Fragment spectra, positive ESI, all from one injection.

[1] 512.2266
strong (>30%): 227.1054 [C15H15O2+] 199.1114 [C14H15O+] 166.0861 [C9H12NO2+] 245.1168 [C15H17O3+] 283.1326 [C18H19O3+] 237.1258 120.0794 255.1349 314.1587 [C15H24NO6+] 159.1177 [C12H15+]
medium (5-30%): 212.0910 [C10H14NO4+] 313.1541 [C15H23NO6+•] 173.1305 211.1492 [C16H19+] 238.0689 257.1524 [C17H21O2+] 199.1430 121.0845 239.1430 [C17H19O+] 185.0956 [C13H13O+] 159.0797 [C11H11O+] 171.1485 121.0652 [C8H9O+] 265.1194 466.2225 [C27H32NO6+ (CH2O2 lost)] 209.0940 476.2061 [C28H30NO6+ (2 H2O lost)] 301.1450 [C18H21O4+] 72.0812 [C4H10N+] 241.1228 [C16H17O2+] 145.0986 201.1277 [C14H17O+] 246.1186 450.2275 [C27H32NO5+ (CH2O3 lost)] 109.0616 230.0943
Which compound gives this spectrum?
Likely formula C28H33NO8 ([M+H]+, ion C28H34NO8+). (p = 0.81). Retention 302 s.

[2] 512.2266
strong (>30%): 494.2159 [C28H32NO7+ (H2O lost)] 512.2259 [C28H34NO8+ (precursor)] 283.1334 [C18H19O3+] 476.2083 [C28H30NO6+ (2 H2O lost)] 212.0915 [C10H14NO4+] 227.1064 [C15H15O2+] 166.0860 [C9H12NO2+] 301.1442 [C18H21O4+] 255.1372 [C17H19O2+] 245.1188 [C15H17O3+]
medium (5-30%): 211.1486 [C16H19+] 159.1177 [C12H15+] 265.1224 [C18H17O2+] 450.2270 [C27H32NO5+ (CH2O3 lost)] 201.1276 [C14H17O+] 199.1083 294.0972 [C14H16NO6+] 239.1415 314.1571 356.1454 [C17H24O8+•] 217.1194 420.2160 [C26H30NO4+ (C2H4O4 lost)] 417.1632 466.2206 [C27H32NO6+ (CH2O2 lost)] 448.2047 119.0841 495.2195 313.1516 209.1315 [C16H17+] 181.0493 [C9H9O4+] 410.1942 209.0965 [C15H13O+] 413.2237 412.1638 237.1257 304.1145
Annotation?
Likely formula C28H33NO8 ([M+H]+, ion C28H34NO8+). (p = 0.86). Retention 303 s.

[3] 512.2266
strong (>30%): 227.1061 [C15H15O2+] 212.0901 166.0865 [C9H12NO2+] 245.1173 [C15H17O3+] 255.1351 199.1106 [C14H15O+]
medium (5-30%): 283.1312 314.1601 [C15H24NO6+] 171.1164 [C13H15+] 237.1249 120.0815 [C8H10N+] 201.1271 [C14H17O+] 159.1161 [C12H15+] 301.1392 199.1443 238.0691 211.1462 121.0649 [C8H9O+] 209.1318 [C16H17+] 265.1222 [C18H17O2+] 200.1473 79.0538 [C6H7+] 192.0704 476.2061 [C28H30NO6+ (2 H2O lost)] 181.1008 [C14H13+] 164.0701 [C9H10NO2+] 150.0939 200.1142 197.1291 217.1196 195.1151 171.1499 244.0998 197.0967 [C14H13O+] 257.1534 [C17H21O2+] 239.1406
Which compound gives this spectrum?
Likely formula C28H33NO8 ([M+H]+, ion C28H34NO8+). (p = 0.81). Retention 303 s.

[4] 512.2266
strong (>30%): 199.1112 [C14H15O+] 227.1064 [C15H15O2+] 166.0862 [C9H12NO2+] 171.1162 [C13H15+] 120.0803 72.0804 185.0947 237.1257 156.0928 [C12H12+•] 91.0538 [C7H7+] 159.1153
medium (5-30%): 181.0500 [C9H9O4+] 69.0340 [C4H5O+] 93.0693 [C7H9+] 192.0669 [C10H10NO3+] 143.0853 [C11H11+] 43.0180 [C2H3O+] 212.0954 145.0650 [C10H9O+] 157.1010 [C12H13+] 184.0890 [C13H12O+•] 135.0437 [C8H7O2+] 185.0612 183.1154 137.0578 77.0386 [C6H5+] 107.0489 [C7H7O+] 296.1582 [C23H20+•] 155.0852 [C12H11+] 171.0794 121.0648 [C8H9O+] 145.1022 [C11H13+] 241.1180 168.0927 131.0828 142.0770 [C11H10+•]
Identity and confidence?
Tentative composition C28H34NO8+. (p = 0.83). Retention 303 s.

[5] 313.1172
strong (>30%): 220.0591 146.0606 [C9H8NO+] 105.0332 [C7H5O+] 174.0555 [C10H8NO2+] 122.0612 [C7H8NO+] 94.0643 [C6H8N+]
medium (5-30%): 295.1040 192.0642 313.1166 [C17H17N2O4+ (precursor)] 163.0860 [C9H11N2O+] 191.0807 [C10H11N2O2+] 156.9937 123.0647 296.0906 [C17H14NO4+ (NH3 lost)] 164.0876
weak (<5%): 122.0938 114.1023
What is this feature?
Likely formula C17H16N2O4 ([M+H]+, ion C17H17N2O4+). (p = 0.95). Retention 303 s.
Candidates for C17H16N2O4 [M+H]+, with the chance of each: 4-anilino-3-benzamido-4-oxobutanoic acid, O=C(O)CC(NC(=O)c1ccccc1)C(=O)Nc1ccccc1: 0.10; other: 0.90

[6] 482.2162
strong (>30%): 446.1943 [C27H28NO5+ (2 H2O lost)] 283.1310 464.2061 [C27H30NO6+ (H2O lost)] 227.1060 [C15H15O2+]
medium (5-30%): 418.1986 [C23H30O7+•] 255.1364 159.1182 237.1258 265.1217 [C18H17O2+] 482.2164 [C27H32NO7+ (precursor)] 420.2178 [C26H30NO4+ (CH2O3 lost)] 382.1635 [C22H24NO5+] 301.1450 [C18H21O4+] 136.0758 [C8H10NO+] 201.1253 199.1127 [C14H15O+] 241.1230 [C16H17O2+] 422.1892 400.1841 239.1436 [C17H19O+] 344.1491 [C19H22NO5+] 211.1498 [C16H19+] 182.0826 [C9H12NO3+] 257.1531 [C17H21O2+] 264.0849 245.1169 [C15H17O3+] 121.0649 [C8H9O+] 209.1321 [C16H17+] 438.2305 [C26H32NO5+ (CO2 lost)] 436.2137 [C26H30NO5+ (CH2O2 lost)] 177.0904 [C11H13O2+] 298.1352 91.0535 [C7H7+] 213.0912 [C14H13O2+]
weak (<5%): 107.0486 [C7H7O+] 251.1050
What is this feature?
Likely formula C27H31NO7 ([M+H]+, ion C27H32NO7+). Class: Carboxylic acids and derivatives. (p = 0.88). Retention 304 s.
Candidates for C27H31NO7 [M+H]+, with the chance of each: CC(C=CC(=O)C(C)C(=O)NC(Cc1ccc(O)cc1)C(=O)O)=CC=CC(C)=CC(C)=CC(=O)O (in silico): 0.10; other: 0.90

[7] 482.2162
strong (>30%): 227.1063 [C15H15O2+] 237.1283 [C17H17O+] 283.1315 [C18H19O3+] 255.1379 [C17H19O2+] 199.1104 245.1155
medium (5-30%): 159.1165 [C12H15+] 136.0753 [C8H10NO+] 446.1966 [C27H28NO5+ (2 H2O lost)] 239.1429 [C17H19O+] 201.1276 [C14H17O+] 265.1200 211.1453 185.0946 182.0829 162.0530 218.0817 [C12H12NO3+] 157.1010 [C12H13+] 210.1041 [C15H14O+•] 464.2061 [C27H30NO6+ (H2O lost)] 171.1156 227.1408 107.0847 [C8H11+] 93.0696 [C7H9+] 400.1902 [C26H26NO3+ (CH6O4 lost)] 213.0850 241.1209 125.0598 [C7H9O2+] 208.0583 209.1327 [C16H17+] 129.0686 91.0534 [C7H7+] 209.0963 [C15H13O+] 257.1588 119.0842 137.0611
What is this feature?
Likely formula C27H31NO7 ([M+H]+, ion C27H32NO7+). Class: Carboxylic acids and derivatives. (p = 0.86). Retention 304 s.

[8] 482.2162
strong (>30%): 199.1112 [C14H15O+] 227.1064 [C15H15O2+] 171.1169 [C13H15+] 162.0536
medium (5-30%): 237.1274 [C17H17O+] 183.1154 156.0934 [C12H12+•] 136.0759 [C8H10NO+] 157.1017 [C12H13+] 119.0852 [C9H11+] 184.0870 121.0652 [C8H9O+] 158.1086 [C12H14+•] 185.0953 [C13H13O+] 171.0804 [C12H11O+] 131.0854 [C10H11+] 212.0835 [C14H12O2+•] 209.1316 [C16H17+] 159.1168 [C12H15+] 159.0797 [C11H11O+] 209.0958 [C15H13O+] 93.0693 [C7H9+] 173.1331 [C13H17+] 268.1087 [C17H16O3+•] 83.0124 [C4H3O2+] 210.1024 137.0592 [C8H9O2+] 143.0862 [C11H11+] 181.1004 [C14H13+] 119.0490 [C8H7O+] 166.0769 227.1404 195.1158 [C15H15+] 105.0699 [C8H9+] 107.0486 [C7H7O+] 217.1248
Annotation?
Likely formula C27H31NO7 ([M+H]+, ion C27H32NO7+). (p = 0.85). Retention 304 s.

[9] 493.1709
strong (>30%): 197.1066 [C13H13N2+] 156.0811 [C11H10N+] 129.0696 [C10H9+]
medium (5-30%): 185.1066 [C12H13N2+] 213.1033 [C13H13N2O+] 182.0842 252.0908 196.0961 [C10H14NO3+] 157.0847 170.0570 [C6H8N3O3+] 56.0496 [C3H6N+] 161.0689 58.0654 [C3H8N+] 69.0342 [C4H5O+] 288.1115 139.0552 [C11H7+]
weak (<5%): 147.0513 162.0529 186.1066 92.0496 242.1028 224.0943 166.0859 341.1037 152.0592
Which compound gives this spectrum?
Likely formula C25H24N4O7 ([M+H]+, ion C25H25N4O7+). (p = 0.89). Retention 304 s.

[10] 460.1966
strong (>30%): 213.1030 [C13H13N2O+]
medium (5-30%): 230.0922 [C12H12N3O2+] 442.1876 [C25H24N5O3+ (H2O lost)] 185.1079 [C12H13N2+]
weak (<5%): 414.1894 424.1721
What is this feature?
Likely formula C25H25N5O4 ([M+H]+, ion C25H26N5O4+). Class: Diazanaphthalenes. (p = 0.86). Retention 305 s.
Candidates for C25H25N5O4 [M+H]+, with the chance of each: CC1NC(=O)C(CC2(O)c3ccccc3N3C(=O)C(C)(C)NC32)n2c1nc1ccccc1c2=O: 0.38; CCC1NC2N(C1=O)c1ccccc1C2(O)CC1C(=O)NC(C)c2nc3ccccc3c(=O)n21 (in silico): 0.13; other: 0.49

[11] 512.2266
strong (>30%): 227.1064 [C15H15O2+] 494.2184 [C28H32NO7+ (H2O lost)] 283.1331 [C18H19O3+] 476.2019 212.0911 [C10H14NO4+] 512.2289 [C28H34NO8+ (precursor)] 301.1446 [C18H21O4+] 237.1268 [C17H17O+]
medium (5-30%): 314.1592 [C15H24NO6+] 166.0868 [C9H12NO2+] 245.1212 [C18H15N+•] 255.1400 294.0971 [C14H16NO6+] 265.1201 450.2274 [C27H32NO5+ (CH2O3 lost)] 504.1967 209.1316 [C16H17+] 468.1799 [C26H28O8+•] 211.1456 210.1021 264.1229 [C14H18NO4+] 199.1091 250.1085 [C13H16NO4+] 476.7888 466.2215 [C27H32NO6+ (CH2O2 lost)] 194.0832 386.1488 209.0966 [C15H13O+] 146.0701 313.1532 157.0978 412.1777 [C23H26NO6+] 159.0809 [C11H11O+] 461.1615 226.1376 292.1207
Best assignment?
Likely formula C28H33NO8 ([M+H]+, ion C28H34NO8+). (p = 0.85). Retention 305 s.

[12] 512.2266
strong (>30%): 199.1109 [C14H15O+] 227.1062 [C15H15O2+] 166.0861 [C9H12NO2+] 245.1157 212.0920 [C10H14NO4+] 283.1318 [C18H19O3+] 238.0735 255.1399 [C17H19O2+]
medium (5-30%): 167.0317 171.1166 [C13H15+] 314.1586 [C15H24NO6+] 158.0739 476.2079 [C28H30NO6+ (2 H2O lost)] 125.0596 [C7H9O2+] 257.1493 201.1228 304.0906 172.1492 120.0820 [C8H10N+] 294.1016 119.0846 [C9H11+] 346.2104 215.1064 [C14H15O2+] 217.1235 [C14H17O2+] 150.0910 [C9H12NO+] 347.2164 448.2182 181.1006 [C14H13+] 220.1489 313.1554 183.1183 [C14H15+] 211.1411 385.8093 265.1180 247.1495 [C19H19+] 494.2198 [C28H32NO7+ (H2O lost)]
Identity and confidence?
Likely formula C28H33NO8 ([M+H]+, ion C28H34NO8+). (p = 0.77). Retention 305 s.

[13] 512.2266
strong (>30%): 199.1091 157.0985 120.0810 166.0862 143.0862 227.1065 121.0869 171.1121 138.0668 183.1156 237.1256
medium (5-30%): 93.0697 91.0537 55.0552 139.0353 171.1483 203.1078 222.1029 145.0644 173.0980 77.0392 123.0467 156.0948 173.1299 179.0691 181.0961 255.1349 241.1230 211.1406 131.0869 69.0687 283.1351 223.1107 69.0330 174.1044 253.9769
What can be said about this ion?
Composition C28H34NO8+; not identified further. A better scan would help confirm this. Retention 306 s.

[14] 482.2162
strong (>30%): 446.1957 [C27H28NO5+ (2 H2O lost)] 283.1326 [C18H19O3+] 464.2066 [C27H30NO6+ (H2O lost)] 227.1066 [C15H15O2+] 418.2004 [C26H28NO4+ (CH2O2 + H2O lost)] 159.1172 [C12H15+]
medium (5-30%): 237.1267 [C17H17O+] 255.1377 [C17H19O2+] 245.1171 [C15H17O3+] 301.1414 436.2109 [C26H30NO5+ (CH2O2 lost)] 482.2166 [C27H32NO7+ (precursor)] 199.1119 [C14H15O+] 265.1210 [C18H17O2+] 136.0760 [C8H10NO+] 239.1412 420.2170 [C26H30NO4+ (CH2O3 lost)] 182.0812 [C9H12NO3+] 201.1275 [C14H17O+] 400.1868 211.1471 [C16H19+] 165.0537 [C9H9O3+] 422.1945 [C25H28NO5+ (C2H4O2 lost)] 257.1538 [C17H21O2+] 264.0847 171.1157 241.1224 [C16H17O2+] 157.1009 [C12H13+]
weak (<5%): 183.1157 209.1305 344.1454 185.0971 208.0616 173.1305 203.1071 382.1590
What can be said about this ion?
Likely formula C27H31NO7 ([M+H]+, ion C27H32NO7+). Class: Carboxylic acids and derivatives. (p = 0.89). Retention 306 s.
Candidates for C27H31NO7 [M+H]+, with the chance of each: CC(C=CC(=O)C(C)C(=O)NC(Cc1ccc(O)cc1)C(=O)O)=CC=CC(C)=CC(C)=CC(=O)O (in silico): 0.10; other: 0.90

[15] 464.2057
strong (>30%): 227.1050 283.1339 [C18H19O3+] 237.1268 [C17H17O+] 255.1354 446.1943 [C27H28NO5+ (H2O lost)] 269.1059 [C16H15NO3+•] 464.2007 265.1208 [C18H17O2+] 210.1002
medium (5-30%): 133.0648 [C9H9O+] 418.1985 240.1125 405.0472 284.1301 [C17H18NO3+] 159.1140 293.1856 241.1174 165.0500
weak (<5%): 239.1463 228.1166
Which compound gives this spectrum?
Tentative composition C27H30NO6+. (p = 0.80). Retention 306 s.
Candidates for C27H29NO6 [M+H]+, with the chance of each: C=CCC12c3c4ccc(OC)c3OC1C1(CCC2C(NC(=O)Oc2ccccc2)C4)OCCO1: 0.11; COc1c(C(C)=CC(=O)NC(Cc2ccc(O)cc2)C(=O)O)cc2c3c(oc2c1C)CCCC3: 0.10; other: 0.79

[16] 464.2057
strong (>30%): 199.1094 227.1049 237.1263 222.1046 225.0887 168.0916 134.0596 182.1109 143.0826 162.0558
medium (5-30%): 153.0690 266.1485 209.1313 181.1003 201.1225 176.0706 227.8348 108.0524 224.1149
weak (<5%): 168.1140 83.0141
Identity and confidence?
Composition C27H30NO6+; not identified further. A better scan would help confirm this. Retention 306 s.

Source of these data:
Organism or sample type: Penicillium atrosanguineum
Acquired on: 6545 Q-TOF LC/MS
Preparation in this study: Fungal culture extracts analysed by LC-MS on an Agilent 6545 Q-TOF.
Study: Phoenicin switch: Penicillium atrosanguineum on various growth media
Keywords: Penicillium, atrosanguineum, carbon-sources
